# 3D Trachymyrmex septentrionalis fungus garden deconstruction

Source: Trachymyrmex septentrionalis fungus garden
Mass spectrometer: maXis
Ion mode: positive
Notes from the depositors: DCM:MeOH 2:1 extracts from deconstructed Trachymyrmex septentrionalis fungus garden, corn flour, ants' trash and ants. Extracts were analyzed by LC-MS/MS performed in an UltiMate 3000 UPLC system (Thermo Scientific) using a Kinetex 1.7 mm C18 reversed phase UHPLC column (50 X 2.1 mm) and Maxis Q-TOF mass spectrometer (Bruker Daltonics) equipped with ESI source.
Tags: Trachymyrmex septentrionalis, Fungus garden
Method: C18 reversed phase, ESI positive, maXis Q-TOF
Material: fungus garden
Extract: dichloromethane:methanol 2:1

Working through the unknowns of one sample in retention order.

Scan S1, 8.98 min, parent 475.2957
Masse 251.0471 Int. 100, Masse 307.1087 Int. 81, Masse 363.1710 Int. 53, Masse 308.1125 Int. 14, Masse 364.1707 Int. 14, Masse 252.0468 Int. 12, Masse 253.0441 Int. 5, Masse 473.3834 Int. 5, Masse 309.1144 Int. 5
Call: Likely formula C28H43O4P ([M+H]+, ion C28H44O4P+). Class: Organic phosphoric acids and derivatives.
Ranked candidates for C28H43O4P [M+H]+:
  bis(2,4-ditert-butylphenyl) hydrogen phosphate, CC(C)(C)c1ccc(OP(=O)(O)Oc2ccc(C(C)(C)C)cc2C(C)(C)C)c(C(C)(C)C)c1 (0.30)
  bis(2,6-ditert-butylphenyl) hydrogen phosphate, CC(C)(C)c1cccc(C(C)(C)C)c1OP(=O)(O)Oc1c(C(C)(C)C)cccc1C(C)(C)C (0.07)
  CC(C)(C)CC(C)(C)c1ccc(OP(=O)(O)Oc2ccc(C(C)(C)CC(C)(C)C)cc2)cc1 (0.04)
  bis(3,5-ditert-butylphenyl) hydrogen phosphate, CC(C)(C)c1cc(OP(=O)(O)Oc2cc(C(C)(C)C)cc(C(C)(C)C)c2)cc(C(C)(C)C)c1 (0.03)
  other (0.56)
Peak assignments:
  251.0471: C12H12O4P+
  307.1087: C16H20O4P+
  363.1710: C20H28O4P+

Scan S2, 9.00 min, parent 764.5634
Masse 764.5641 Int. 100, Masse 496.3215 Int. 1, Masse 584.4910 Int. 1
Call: Tentative composition C42H79NNaO9+. This scan alone may not settle the call.

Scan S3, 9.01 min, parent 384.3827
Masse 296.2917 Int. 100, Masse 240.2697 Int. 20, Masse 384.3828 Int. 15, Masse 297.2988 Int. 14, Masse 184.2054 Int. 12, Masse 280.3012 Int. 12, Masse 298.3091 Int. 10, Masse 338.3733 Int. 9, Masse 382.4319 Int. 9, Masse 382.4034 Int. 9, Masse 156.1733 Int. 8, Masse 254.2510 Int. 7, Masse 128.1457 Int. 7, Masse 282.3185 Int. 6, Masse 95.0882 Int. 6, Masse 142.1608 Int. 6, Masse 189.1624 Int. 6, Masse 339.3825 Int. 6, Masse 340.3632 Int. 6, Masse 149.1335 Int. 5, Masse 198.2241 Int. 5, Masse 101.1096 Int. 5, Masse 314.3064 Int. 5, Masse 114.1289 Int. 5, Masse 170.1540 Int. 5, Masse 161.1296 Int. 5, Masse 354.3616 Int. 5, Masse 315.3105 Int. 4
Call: The ion is C24H50NO2+. This scan alone may not settle the call. Much of the strong signal is not assigned to this ion.

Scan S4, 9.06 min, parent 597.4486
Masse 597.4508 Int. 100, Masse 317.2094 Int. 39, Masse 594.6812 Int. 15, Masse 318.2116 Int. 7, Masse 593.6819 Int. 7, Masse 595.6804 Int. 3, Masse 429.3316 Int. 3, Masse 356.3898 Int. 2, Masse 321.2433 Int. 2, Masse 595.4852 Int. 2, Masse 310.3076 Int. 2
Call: Tentative composition C36H62NaO5+.
Peak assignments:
  317.2094: C18H30NaO3+
  597.4508: C36H62NaO5+ (precursor)

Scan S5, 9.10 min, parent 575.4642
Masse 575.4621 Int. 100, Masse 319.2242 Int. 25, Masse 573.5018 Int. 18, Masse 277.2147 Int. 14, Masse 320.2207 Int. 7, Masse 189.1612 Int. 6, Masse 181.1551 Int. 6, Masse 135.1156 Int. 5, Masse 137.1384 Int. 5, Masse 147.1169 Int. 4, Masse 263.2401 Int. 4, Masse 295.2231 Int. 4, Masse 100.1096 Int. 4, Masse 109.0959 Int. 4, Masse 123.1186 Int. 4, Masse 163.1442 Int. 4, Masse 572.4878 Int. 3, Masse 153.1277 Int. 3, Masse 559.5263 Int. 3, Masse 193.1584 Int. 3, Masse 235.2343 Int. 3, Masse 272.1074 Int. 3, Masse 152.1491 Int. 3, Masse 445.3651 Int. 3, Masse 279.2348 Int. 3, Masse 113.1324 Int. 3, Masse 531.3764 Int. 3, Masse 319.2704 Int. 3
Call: By mass alone: 163.1442 C7H19N2O2+, 147.1169 C11H15+, 113.1324 C8H17+.

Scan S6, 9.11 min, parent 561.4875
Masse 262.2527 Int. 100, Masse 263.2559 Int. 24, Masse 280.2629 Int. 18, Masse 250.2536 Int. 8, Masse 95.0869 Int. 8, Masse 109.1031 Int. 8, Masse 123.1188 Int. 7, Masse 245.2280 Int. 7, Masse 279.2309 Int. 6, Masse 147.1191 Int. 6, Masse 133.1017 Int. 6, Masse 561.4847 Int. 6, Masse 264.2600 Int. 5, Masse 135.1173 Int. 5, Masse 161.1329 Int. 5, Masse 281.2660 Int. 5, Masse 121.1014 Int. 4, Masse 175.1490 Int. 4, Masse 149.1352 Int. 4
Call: Tentative composition C36H65O4+. The call may need more than this one scan. Much of the strong signal is not assigned to this ion.

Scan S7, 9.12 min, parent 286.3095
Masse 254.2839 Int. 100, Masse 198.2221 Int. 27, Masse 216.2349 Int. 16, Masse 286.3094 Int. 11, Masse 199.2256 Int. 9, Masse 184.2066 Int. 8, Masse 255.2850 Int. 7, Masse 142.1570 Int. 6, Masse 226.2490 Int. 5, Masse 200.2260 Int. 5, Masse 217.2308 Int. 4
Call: Likely formula C18H39NO ([M+H]+, ion C18H40NO+). This scan alone may not settle the call.
Peak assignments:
  184.2066: C12H26N+
  198.2221: C13H28N+ loss of C5H12O
  254.2839: C17H36N+ loss of CH4O
  286.3094: C18H40NO+ (precursor)

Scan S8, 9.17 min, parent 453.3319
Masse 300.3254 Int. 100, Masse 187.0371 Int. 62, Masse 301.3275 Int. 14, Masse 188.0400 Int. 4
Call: Tentative composition C28H46NaO3+. This scan alone may not settle the call. Much of the strong signal is not assigned to this ion.

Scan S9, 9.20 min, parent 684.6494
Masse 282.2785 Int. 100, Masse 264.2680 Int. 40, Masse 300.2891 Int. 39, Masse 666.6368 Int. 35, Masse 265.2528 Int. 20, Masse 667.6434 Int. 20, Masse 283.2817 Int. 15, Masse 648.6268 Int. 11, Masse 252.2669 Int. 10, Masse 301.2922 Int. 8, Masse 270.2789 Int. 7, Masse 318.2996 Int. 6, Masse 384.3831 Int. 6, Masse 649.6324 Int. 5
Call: Tentatively the lipid Cer 42:0;O4 (C42H85NO5, [M+H]+).
Peak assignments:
  264.2680: C18H34N+
  265.2528: C18H33O+
  270.2789: C17H36NO+
  282.2785: C18H36NO+
  300.2891: C18H38NO2+
  318.2996: C18H40NO3+
  384.3831: C24H50NO2+
  648.6268: C42H82NO3+ loss of 2 H2O

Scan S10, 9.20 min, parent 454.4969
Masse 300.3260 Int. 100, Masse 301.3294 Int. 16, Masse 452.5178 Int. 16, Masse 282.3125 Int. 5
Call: Tentative composition C30H64NO+.
Peak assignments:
  300.3260: C19H42NO+

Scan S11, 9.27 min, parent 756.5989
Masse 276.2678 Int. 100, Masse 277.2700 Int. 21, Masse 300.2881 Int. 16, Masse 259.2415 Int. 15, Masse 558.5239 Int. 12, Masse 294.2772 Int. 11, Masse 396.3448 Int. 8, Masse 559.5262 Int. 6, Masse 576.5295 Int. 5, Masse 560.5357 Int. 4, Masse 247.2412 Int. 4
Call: Tentative composition C43H82NO9+. Another ion of the same compound would help confirm this.
Peak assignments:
  259.2415: C19H31+
  276.2678: C19H34N+

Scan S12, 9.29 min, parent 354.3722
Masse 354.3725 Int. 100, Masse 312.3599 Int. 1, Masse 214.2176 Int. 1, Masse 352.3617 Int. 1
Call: Tentative composition C23H48NO+. This scan alone may not settle the call.

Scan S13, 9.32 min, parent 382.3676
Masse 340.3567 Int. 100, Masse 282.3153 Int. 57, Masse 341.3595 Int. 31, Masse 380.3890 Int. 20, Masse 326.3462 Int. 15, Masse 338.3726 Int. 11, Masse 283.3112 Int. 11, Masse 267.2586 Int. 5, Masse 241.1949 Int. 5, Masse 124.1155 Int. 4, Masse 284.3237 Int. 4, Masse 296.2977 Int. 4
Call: The ion is C24H48NO2+. This scan alone may not settle the call.
Peak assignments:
  282.3153: C19H40N+
  296.2977: C19H38NO+ loss of C5H10O
  340.3567: C22H46NO+ loss of C2H2O

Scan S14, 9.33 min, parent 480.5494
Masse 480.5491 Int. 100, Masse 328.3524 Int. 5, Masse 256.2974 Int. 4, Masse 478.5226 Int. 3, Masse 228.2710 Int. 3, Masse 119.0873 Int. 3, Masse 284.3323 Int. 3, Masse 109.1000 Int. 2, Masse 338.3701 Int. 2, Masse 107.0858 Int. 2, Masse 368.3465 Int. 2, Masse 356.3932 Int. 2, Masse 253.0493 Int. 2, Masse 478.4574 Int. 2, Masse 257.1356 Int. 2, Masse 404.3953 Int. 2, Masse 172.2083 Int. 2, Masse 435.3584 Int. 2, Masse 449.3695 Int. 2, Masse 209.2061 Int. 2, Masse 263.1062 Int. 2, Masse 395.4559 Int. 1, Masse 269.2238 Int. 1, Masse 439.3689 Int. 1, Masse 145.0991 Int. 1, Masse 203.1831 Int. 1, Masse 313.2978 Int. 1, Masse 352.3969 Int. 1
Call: Tentative composition C33H70N+.

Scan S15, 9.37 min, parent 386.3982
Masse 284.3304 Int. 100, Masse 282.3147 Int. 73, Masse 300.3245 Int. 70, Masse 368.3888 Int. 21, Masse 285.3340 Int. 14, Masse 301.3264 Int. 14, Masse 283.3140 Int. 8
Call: Likely formula C24H51NO2 ([M+H]+, ion C24H52NO2+).
Peak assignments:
  282.3147: C19H40N+
  284.3304: C19H42N+
  368.3888: C24H50NO+ loss of H2O
